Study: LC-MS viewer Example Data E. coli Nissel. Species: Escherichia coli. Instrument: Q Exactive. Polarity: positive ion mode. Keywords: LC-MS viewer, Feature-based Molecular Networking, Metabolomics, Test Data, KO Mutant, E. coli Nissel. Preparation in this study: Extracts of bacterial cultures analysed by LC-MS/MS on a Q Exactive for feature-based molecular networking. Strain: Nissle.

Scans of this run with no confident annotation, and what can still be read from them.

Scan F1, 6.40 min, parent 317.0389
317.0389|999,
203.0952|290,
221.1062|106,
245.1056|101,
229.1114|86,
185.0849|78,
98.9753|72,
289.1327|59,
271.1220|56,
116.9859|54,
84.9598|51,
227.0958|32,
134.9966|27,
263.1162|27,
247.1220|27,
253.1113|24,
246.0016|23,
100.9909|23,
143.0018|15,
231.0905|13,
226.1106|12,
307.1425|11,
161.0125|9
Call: Composition C13H14N2NaO2S2+; not identified further. This ion alone may not settle the call.

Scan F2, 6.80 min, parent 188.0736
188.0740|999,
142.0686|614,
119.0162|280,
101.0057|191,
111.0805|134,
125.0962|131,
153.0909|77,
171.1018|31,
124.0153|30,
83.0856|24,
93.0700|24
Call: Ion C8H14NO2S+, likely [M+H]+ of C8H13NO2S; structure open.
Ranked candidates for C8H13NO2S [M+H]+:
  4-methyl-2-propan-2-yl-5H-1,3-thiazole-4-carboxylic acid, CC(C)C1=NC(C)(C(=O)O)CS1 0.11
  other 0.89
Peaks:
  m/z 101.0057 C4H5OS+ (loss of C4H9NO)
  m/z 111.0805 C7H11O+ (loss of CH3NOS)
  m/z 119.0162 C4H7O2S+ (loss of C4H7N)
  m/z 125.0962 C8H13O+ (loss of HNOS)
  m/z 142.0686 C7H12NS+ (loss of CH2O2)
  m/z 188.0740 precursor

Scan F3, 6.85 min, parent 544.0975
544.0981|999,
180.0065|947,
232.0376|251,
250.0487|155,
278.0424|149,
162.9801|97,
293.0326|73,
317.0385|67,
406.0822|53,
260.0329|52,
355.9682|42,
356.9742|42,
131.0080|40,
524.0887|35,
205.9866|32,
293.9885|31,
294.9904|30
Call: Unassigned.
